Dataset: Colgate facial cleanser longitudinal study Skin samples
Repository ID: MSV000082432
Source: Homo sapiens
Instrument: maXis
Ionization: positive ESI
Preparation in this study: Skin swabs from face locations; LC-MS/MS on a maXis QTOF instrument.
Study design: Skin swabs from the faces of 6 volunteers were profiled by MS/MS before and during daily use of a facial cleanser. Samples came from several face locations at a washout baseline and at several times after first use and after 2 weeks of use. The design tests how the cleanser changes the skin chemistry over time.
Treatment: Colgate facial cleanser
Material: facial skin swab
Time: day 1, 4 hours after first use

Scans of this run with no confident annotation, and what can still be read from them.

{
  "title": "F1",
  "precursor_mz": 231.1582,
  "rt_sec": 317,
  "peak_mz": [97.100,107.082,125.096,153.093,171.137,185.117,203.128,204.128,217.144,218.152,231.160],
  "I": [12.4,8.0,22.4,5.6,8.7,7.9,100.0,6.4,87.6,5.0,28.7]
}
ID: Tentatively 9-O-ethyl 1-O-methyl nonanedioate, CCOC(=O)CCCCCCCC(=O)OC (C12H22O4, [M+H]+). Class: Fatty Acyls.
Possible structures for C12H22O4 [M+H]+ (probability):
  64% 9-O-ethyl 1-O-methyl nonanedioate, CCOC(=O)CCCCCCCC(=O)OC
  36% none of these
Annotated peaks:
  231.160 C12H23O4+ (precursor)
  217.144 C11H21O4+ (CH2 lost)
  203.128 C10H19O4+ (C2H4 lost)
  185.117 C10H17O3+ (C2H6O lost)
  171.137 C10H19O2+ (C2H4O2 lost)
  125.096 C8H13O+
  97.100 C7H13+

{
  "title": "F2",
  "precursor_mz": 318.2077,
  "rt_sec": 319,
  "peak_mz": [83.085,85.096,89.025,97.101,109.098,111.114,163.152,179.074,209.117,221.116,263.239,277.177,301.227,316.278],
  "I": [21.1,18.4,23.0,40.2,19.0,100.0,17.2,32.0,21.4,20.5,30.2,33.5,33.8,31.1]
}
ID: Ion formula probably C16H32NO3S+. A better scan would help confirm this. Much of the strong signal is not assigned to this ion.

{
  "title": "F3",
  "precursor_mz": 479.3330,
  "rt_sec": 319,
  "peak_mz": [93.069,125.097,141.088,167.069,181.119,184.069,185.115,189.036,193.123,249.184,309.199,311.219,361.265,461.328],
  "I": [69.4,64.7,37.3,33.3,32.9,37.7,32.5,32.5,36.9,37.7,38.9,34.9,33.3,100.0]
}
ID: Ion formula probably C28H47O6+. This spectrum alone may not be enough to confirm it.

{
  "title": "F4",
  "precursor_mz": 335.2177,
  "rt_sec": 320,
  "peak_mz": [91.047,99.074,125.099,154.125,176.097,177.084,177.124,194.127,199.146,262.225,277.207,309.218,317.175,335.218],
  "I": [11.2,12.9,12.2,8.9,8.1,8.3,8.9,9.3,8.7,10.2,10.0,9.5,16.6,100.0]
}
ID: Ion formula probably C18H32NaO4+. A better scan would help confirm this.

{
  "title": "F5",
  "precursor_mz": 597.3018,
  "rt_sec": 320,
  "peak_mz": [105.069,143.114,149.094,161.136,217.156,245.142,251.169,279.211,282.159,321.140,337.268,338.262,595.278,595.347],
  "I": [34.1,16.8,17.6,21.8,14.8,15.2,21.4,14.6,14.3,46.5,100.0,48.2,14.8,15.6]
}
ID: Ion formula probably C27H50O12P+. A better scan would help confirm this.

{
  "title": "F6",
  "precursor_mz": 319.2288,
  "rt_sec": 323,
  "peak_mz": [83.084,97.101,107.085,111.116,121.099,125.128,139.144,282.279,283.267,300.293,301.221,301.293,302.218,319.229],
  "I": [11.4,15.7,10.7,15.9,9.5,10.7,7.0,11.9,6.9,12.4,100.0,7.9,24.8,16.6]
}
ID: Ion formula probably C20H31O3+. A better scan would help confirm this.

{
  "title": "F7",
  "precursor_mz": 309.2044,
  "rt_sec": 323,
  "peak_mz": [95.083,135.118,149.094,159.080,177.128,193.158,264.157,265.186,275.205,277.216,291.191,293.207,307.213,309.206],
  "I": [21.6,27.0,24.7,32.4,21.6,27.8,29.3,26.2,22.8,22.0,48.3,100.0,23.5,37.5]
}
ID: Ion formula probably C18H29O4+. Much of the strong signal is not assigned to this ion.

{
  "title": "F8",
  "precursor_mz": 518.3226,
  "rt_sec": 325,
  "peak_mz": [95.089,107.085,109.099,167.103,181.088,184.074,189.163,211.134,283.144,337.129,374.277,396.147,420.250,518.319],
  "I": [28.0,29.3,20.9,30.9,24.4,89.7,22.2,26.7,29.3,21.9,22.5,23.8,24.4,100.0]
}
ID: Ion formula probably C26H49NO7P+. A better scan would help confirm this.
Annotated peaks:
  518.319 C26H49NO7P+ (precursor)
  420.250 C20H39NO6P+ (C6H10O lost)
  283.144 C15H24O3P+
  211.134 C12H19O3+
  189.163 C14H21+
  184.074 C5H15NO4P+
  107.085 C8H11+

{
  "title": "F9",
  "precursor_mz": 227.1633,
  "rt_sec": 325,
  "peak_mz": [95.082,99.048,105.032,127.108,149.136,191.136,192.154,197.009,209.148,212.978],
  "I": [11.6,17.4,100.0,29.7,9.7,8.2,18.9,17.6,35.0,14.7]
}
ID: Ion formula probably C13H23O3+.

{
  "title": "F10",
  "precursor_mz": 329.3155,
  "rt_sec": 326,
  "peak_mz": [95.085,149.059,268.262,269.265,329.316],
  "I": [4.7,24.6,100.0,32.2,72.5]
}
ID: C19H41N2O2+; most likely C19H40N2O2 as [M+H]+. No structure assigned. A better scan would help confirm this.
Possible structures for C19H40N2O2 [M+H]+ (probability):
  42% N,N-dimethyl-3-(tetradecanoylamino)propan-1-amine oxide, CCCCCCCCCCCCCC(=O)NCCC[N+](C)(C)[O-]
  58% none of these
Annotated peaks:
  329.316 C19H41N2O2+ (precursor)
  268.262 C17H34NO+ (C2H7NO lost)
  95.085 C7H11+

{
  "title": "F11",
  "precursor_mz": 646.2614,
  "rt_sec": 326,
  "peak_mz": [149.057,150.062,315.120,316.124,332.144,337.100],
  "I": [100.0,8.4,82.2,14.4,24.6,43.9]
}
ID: Ion formula probably C36H40NO10+. Another ion of the same compound would help confirm this.
Annotated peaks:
  332.144 C25H18N+
  315.120 C18H19O5+

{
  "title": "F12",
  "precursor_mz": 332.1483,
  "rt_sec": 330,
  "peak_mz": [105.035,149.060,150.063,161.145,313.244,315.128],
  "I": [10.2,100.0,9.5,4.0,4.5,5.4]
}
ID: C18H22NO5+; most likely C18H18O5 as [M+NH4]+. No structure assigned. A better scan would help confirm this.
Possible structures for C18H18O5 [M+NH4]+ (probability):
  32% Diethylene glycol dibenzoate, O=C(OCCOCCOC(=O)c1ccccc1)c1ccccc1
  68% none of these
Annotated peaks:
  149.060 C9H9O2+

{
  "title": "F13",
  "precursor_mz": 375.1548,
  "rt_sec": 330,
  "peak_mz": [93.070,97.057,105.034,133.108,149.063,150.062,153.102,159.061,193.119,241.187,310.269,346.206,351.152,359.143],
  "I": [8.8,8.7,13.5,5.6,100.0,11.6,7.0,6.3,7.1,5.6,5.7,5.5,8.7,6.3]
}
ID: Ion formula probably C19H23N2O6+. A better scan would help confirm this. Much of the strong signal is not assigned to this ion.

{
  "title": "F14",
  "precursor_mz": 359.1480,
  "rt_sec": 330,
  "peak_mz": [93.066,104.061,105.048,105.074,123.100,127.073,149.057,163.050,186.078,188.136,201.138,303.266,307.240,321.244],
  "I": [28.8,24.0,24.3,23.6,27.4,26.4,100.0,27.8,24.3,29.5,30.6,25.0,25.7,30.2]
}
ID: Ion formula probably C20H23O6+. A better scan would help confirm this. Much of the strong signal is not assigned to this ion.

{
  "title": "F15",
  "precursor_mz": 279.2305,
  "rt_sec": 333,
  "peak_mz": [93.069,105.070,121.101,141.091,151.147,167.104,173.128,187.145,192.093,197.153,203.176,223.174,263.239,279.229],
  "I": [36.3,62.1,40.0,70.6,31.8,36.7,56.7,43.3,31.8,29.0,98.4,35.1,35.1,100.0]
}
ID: By mass alone: 121.101 C9H13+, 105.070 C8H9+. No confident formula. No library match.
